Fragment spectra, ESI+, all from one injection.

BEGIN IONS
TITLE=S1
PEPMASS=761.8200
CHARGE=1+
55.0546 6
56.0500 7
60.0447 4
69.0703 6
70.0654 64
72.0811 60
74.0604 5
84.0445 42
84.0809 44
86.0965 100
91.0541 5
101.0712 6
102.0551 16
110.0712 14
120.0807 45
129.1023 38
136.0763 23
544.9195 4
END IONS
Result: Small ions: 136.0763 C8H10NO+, 129.1023 C6H13N2O+, 120.0807 C8H10N+, 86.0965 C5H12N+, 84.0809 C5H10N+, 84.0445 C4H6NO+, 72.0811 C4H10N+, 70.0654 C4H8N+. Often a marker: 136.0763 (tyrosine immonium), 120.0807 (phenylalanine immonium), 86.0965 (leucine or isoleucine immonium); isomers are possible. RT 5.8 min.

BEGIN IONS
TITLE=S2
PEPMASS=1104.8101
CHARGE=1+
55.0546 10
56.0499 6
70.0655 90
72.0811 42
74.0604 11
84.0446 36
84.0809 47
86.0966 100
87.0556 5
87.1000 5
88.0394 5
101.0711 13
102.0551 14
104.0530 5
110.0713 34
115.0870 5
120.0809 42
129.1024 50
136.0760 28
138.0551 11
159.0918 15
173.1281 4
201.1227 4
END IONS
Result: Small ions: 129.1024 C6H13N2O+, 120.0809 C8H10N+, 110.0713 C5H8N3+, 86.0966 C5H12N+, 84.0809 C5H10N+, 84.0446 C4H6NO+, 72.0811 C4H10N+, 70.0655 C4H8N+. Often a marker: 120.0809 (phenylalanine immonium), 110.0713 (histidine immonium), 86.0966 (leucine or isoleucine immonium); isomers are possible. RT 4.9 min.

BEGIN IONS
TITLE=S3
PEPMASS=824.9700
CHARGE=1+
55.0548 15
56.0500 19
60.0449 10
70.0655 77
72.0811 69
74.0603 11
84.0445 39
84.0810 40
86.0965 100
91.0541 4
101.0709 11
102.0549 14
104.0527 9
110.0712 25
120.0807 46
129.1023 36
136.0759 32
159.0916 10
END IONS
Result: Small ions: 136.0759 C8H10NO+, 129.1023 C6H13N2O+, 120.0807 C8H10N+, 86.0965 C5H12N+, 84.0810 C5H10N+, 84.0445 C4H6NO+, 72.0811 C4H10N+, 70.0655 C4H8N+. Often a marker: 136.0759 (tyrosine immonium), 120.0807 (phenylalanine immonium), 86.0965 (leucine or isoleucine immonium); isomers are possible. RT 5.7 min.

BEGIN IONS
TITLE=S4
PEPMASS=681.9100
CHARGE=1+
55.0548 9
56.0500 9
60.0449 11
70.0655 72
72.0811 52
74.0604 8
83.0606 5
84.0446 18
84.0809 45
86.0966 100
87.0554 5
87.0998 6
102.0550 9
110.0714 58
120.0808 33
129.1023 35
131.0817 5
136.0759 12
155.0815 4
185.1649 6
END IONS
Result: Small ions: 129.1023 C6H13N2O+, 120.0808 C8H10N+, 110.0714 C5H8N3+, 86.0966 C5H12N+, 84.0809 C5H10N+, 84.0446 C4H6NO+, 72.0811 C4H10N+, 70.0655 C4H8N+. Often a marker: 120.0808 (phenylalanine immonium), 110.0714 (histidine immonium), 86.0966 (leucine or isoleucine immonium); isomers are possible. RT 4.5 min.

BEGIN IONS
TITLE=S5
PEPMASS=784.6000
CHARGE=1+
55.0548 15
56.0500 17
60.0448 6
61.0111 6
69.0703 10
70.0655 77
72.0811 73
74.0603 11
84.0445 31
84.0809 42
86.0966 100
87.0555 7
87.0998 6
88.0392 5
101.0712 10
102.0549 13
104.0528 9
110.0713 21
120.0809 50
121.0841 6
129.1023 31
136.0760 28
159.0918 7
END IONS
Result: Small ions: 136.0760 C8H10NO+, 129.1023 C6H13N2O+, 120.0809 C8H10N+, 86.0966 C5H12N+, 84.0809 C5H10N+, 84.0445 C4H6NO+, 72.0811 C4H10N+, 70.0655 C4H8N+. Often a marker: 136.0760 (tyrosine immonium), 120.0809 (phenylalanine immonium), 86.0966 (leucine or isoleucine immonium); isomers are possible. RT 5.6 min.

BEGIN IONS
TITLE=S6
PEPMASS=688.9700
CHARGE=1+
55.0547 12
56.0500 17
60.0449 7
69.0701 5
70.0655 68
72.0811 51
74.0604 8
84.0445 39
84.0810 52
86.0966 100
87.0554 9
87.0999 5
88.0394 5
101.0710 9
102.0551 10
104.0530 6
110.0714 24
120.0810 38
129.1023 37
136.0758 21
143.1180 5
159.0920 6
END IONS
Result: Small ions: 129.1023 C6H13N2O+, 120.0810 C8H10N+, 110.0714 C5H8N3+, 86.0966 C5H12N+, 84.0810 C5H10N+, 84.0445 C4H6NO+, 72.0811 C4H10N+, 70.0655 C4H8N+. Often a marker: 120.0810 (phenylalanine immonium), 110.0714 (histidine immonium), 86.0966 (leucine or isoleucine immonium); isomers are possible. RT 4.6 min.

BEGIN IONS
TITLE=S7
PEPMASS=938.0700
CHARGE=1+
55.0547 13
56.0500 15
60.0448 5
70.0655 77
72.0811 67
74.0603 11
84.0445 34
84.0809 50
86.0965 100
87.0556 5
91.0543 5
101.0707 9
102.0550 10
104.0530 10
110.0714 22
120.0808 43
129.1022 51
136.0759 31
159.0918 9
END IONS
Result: Small ions: 136.0759 C8H10NO+, 129.1022 C6H13N2O+, 120.0808 C8H10N+, 86.0965 C5H12N+, 84.0809 C5H10N+, 84.0445 C4H6NO+, 72.0811 C4H10N+, 70.0655 C4H8N+. Often a marker: 136.0759 (tyrosine immonium), 120.0808 (phenylalanine immonium), 86.0965 (leucine or isoleucine immonium); isomers are possible. RT 5.5 min.

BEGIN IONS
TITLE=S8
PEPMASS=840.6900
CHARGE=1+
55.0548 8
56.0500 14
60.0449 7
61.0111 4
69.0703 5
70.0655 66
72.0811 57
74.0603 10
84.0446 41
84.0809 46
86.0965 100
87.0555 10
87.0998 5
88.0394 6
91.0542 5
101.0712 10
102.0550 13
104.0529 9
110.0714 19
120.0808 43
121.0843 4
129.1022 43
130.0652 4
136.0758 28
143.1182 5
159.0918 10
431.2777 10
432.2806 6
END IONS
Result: Small ions: 136.0758 C8H10NO+, 129.1022 C6H13N2O+, 120.0808 C8H10N+, 86.0965 C5H12N+, 84.0809 C5H10N+, 84.0446 C4H6NO+, 72.0811 C4H10N+, 70.0655 C4H8N+. Often a marker: 136.0758 (tyrosine immonium), 120.0808 (phenylalanine immonium), 86.0965 (leucine or isoleucine immonium); isomers are possible. RT 4.9 min.

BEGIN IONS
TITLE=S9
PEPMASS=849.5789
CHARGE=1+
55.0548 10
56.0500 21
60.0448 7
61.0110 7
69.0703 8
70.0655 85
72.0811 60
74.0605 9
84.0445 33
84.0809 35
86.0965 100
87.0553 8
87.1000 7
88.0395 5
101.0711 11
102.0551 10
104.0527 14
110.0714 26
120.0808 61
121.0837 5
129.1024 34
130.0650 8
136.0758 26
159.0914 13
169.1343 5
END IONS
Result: Small ions: 136.0758 C8H10NO+, 129.1024 C6H13N2O+, 120.0808 C8H10N+, 86.0965 C5H12N+, 84.0809 C5H10N+, 84.0445 C4H6NO+, 72.0811 C4H10N+, 70.0655 C4H8N+. Often a marker: 136.0758 (tyrosine immonium), 120.0808 (phenylalanine immonium), 86.0965 (leucine or isoleucine immonium); isomers are possible. RT 5.6 min.

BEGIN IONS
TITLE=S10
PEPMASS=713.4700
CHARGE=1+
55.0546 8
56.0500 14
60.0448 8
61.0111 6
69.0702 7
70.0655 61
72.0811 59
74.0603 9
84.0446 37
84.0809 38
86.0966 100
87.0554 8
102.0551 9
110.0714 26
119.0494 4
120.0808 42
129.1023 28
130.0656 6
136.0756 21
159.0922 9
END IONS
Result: Small ions: 129.1023 C6H13N2O+, 120.0808 C8H10N+, 110.0714 C5H8N3+, 86.0966 C5H12N+, 84.0809 C5H10N+, 84.0446 C4H6NO+, 72.0811 C4H10N+, 70.0655 C4H8N+. Often a marker: 120.0808 (phenylalanine immonium), 110.0714 (histidine immonium), 86.0966 (leucine or isoleucine immonium); isomers are possible. Candidate ion formulas, none certain: C36H65N4O10+ (score 0.17, explains 97%). RT 5.3 min.

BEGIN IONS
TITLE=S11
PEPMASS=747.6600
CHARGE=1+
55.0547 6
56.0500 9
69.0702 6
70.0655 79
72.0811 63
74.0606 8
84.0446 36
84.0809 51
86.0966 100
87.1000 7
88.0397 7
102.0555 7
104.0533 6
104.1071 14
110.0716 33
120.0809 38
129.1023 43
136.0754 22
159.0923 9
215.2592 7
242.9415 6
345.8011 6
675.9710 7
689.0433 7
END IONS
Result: Small ions: 129.1023 C6H13N2O+, 120.0809 C8H10N+, 110.0716 C5H8N3+, 86.0966 C5H12N+, 84.0809 C5H10N+, 84.0446 C4H6NO+, 72.0811 C4H10N+, 70.0655 C4H8N+. Often a marker: 120.0809 (phenylalanine immonium), 110.0716 (histidine immonium), 86.0966 (leucine or isoleucine immonium); isomers are possible. Candidate ion formulas, none certain: C46H87N2O5+ (score 0.33, explains 80%). RT 5.9 min.

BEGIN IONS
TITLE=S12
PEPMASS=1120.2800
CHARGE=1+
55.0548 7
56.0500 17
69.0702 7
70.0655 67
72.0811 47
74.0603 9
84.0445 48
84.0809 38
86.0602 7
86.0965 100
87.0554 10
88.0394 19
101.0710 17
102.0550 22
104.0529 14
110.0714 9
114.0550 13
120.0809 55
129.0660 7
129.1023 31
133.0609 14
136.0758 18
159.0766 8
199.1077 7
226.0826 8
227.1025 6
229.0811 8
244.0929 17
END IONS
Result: Small ions: 129.1023 C6H13N2O+, 120.0809 C8H10N+, 102.0550 C4H8NO2+, 86.0965 C5H12N+, 84.0809 C5H10N+, 84.0445 C4H6NO+, 72.0811 C4H10N+, 70.0655 C4H8N+. Often a marker: 120.0809 (phenylalanine immonium), 86.0965 (leucine or isoleucine immonium), 84.0809 (lysine or pipecolate immonium); isomers are possible. RT 4.8 min.

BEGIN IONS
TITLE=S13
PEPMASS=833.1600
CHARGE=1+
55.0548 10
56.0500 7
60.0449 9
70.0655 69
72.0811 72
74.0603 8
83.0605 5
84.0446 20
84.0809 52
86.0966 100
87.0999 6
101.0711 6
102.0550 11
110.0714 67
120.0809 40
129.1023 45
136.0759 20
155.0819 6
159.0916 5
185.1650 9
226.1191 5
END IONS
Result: Small ions: 136.0759 C8H10NO+, 129.1023 C6H13N2O+, 120.0809 C8H10N+, 110.0714 C5H8N3+, 86.0966 C5H12N+, 84.0809 C5H10N+, 72.0811 C4H10N+, 70.0655 C4H8N+. Often a marker: 136.0759 (tyrosine immonium), 120.0809 (phenylalanine immonium), 110.0714 (histidine immonium); isomers are possible. RT 4.4 min.

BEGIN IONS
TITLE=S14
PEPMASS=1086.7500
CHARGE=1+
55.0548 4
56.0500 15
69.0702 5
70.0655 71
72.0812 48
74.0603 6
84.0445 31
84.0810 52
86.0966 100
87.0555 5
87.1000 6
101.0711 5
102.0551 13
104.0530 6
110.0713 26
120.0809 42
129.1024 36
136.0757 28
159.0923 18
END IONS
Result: Small ions: 136.0757 C8H10NO+, 129.1024 C6H13N2O+, 120.0809 C8H10N+, 86.0966 C5H12N+, 84.0810 C5H10N+, 84.0445 C4H6NO+, 72.0812 C4H10N+, 70.0655 C4H8N+. Often a marker: 136.0757 (tyrosine immonium), 120.0809 (phenylalanine immonium), 86.0966 (leucine or isoleucine immonium); isomers are possible. RT 5.3 min.

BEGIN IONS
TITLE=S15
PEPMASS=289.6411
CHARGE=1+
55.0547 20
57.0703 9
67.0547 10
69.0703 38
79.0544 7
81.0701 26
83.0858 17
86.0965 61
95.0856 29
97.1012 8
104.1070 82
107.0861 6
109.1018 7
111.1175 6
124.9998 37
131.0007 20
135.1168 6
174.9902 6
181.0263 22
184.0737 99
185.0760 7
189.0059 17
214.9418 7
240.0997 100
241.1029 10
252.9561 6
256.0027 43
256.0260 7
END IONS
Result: Small ions: 86.0965 C5H12N+, 83.0858 C6H11+, 81.0701 C6H9+, 79.0544 C6H7+, 69.0703 C5H9+, 67.0547 C5H7+, 57.0703 C4H9+, 55.0547 C4H7+. RT 6.4 min.

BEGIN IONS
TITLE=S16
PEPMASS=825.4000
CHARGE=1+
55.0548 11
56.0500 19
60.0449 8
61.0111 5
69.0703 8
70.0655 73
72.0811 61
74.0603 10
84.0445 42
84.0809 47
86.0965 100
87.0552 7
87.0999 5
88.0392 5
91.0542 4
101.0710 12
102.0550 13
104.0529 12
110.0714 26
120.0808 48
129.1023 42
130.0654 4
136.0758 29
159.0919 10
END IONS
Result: Small ions: 136.0758 C8H10NO+, 129.1023 C6H13N2O+, 120.0808 C8H10N+, 86.0965 C5H12N+, 84.0809 C5H10N+, 84.0445 C4H6NO+, 72.0811 C4H10N+, 70.0655 C4H8N+. Often a marker: 136.0758 (tyrosine immonium), 120.0808 (phenylalanine immonium), 86.0965 (leucine or isoleucine immonium); isomers are possible. RT 4.9 min.

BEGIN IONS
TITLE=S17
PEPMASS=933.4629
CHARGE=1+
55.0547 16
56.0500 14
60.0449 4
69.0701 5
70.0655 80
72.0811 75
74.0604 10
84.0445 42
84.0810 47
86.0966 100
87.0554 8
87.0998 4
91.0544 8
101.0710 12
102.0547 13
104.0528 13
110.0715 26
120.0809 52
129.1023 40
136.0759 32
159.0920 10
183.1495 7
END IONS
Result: Small ions: 136.0759 C8H10NO+, 129.1023 C6H13N2O+, 120.0809 C8H10N+, 86.0966 C5H12N+, 84.0810 C5H10N+, 84.0445 C4H6NO+, 72.0811 C4H10N+, 70.0655 C4H8N+. Often a marker: 136.0759 (tyrosine immonium), 120.0809 (phenylalanine immonium), 86.0966 (leucine or isoleucine immonium); isomers are possible. RT 5.6 min.

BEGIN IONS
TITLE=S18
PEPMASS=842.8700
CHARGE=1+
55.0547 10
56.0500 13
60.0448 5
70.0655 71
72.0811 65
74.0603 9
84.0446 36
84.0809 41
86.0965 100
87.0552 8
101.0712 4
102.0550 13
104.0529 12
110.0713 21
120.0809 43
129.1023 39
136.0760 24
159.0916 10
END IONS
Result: Small ions: 136.0760 C8H10NO+, 129.1023 C6H13N2O+, 120.0809 C8H10N+, 86.0965 C5H12N+, 84.0809 C5H10N+, 84.0446 C4H6NO+, 72.0811 C4H10N+, 70.0655 C4H8N+. Often a marker: 136.0760 (tyrosine immonium), 120.0809 (phenylalanine immonium), 86.0965 (leucine or isoleucine immonium); isomers are possible. RT 5.6 min.

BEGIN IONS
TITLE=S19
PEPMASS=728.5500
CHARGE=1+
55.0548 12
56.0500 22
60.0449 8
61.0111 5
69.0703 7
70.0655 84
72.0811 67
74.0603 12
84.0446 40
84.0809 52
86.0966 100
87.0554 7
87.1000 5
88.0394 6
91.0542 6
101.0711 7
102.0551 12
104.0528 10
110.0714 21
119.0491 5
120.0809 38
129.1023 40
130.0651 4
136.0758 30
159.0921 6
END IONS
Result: Small ions: 136.0758 C8H10NO+, 129.1023 C6H13N2O+, 120.0809 C8H10N+, 86.0966 C5H12N+, 84.0809 C5H10N+, 84.0446 C4H6NO+, 72.0811 C4H10N+, 70.0655 C4H8N+. Often a marker: 136.0758 (tyrosine immonium), 120.0809 (phenylalanine immonium), 86.0966 (leucine or isoleucine immonium); isomers are possible. RT 4.6 min.

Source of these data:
Species: Mus musculus
Mass spectrometer: Q Exactive
Method: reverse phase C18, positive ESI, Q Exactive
Extract: methanol-water (1:1)
Title: ABX 3D Mouse Plates 1-16
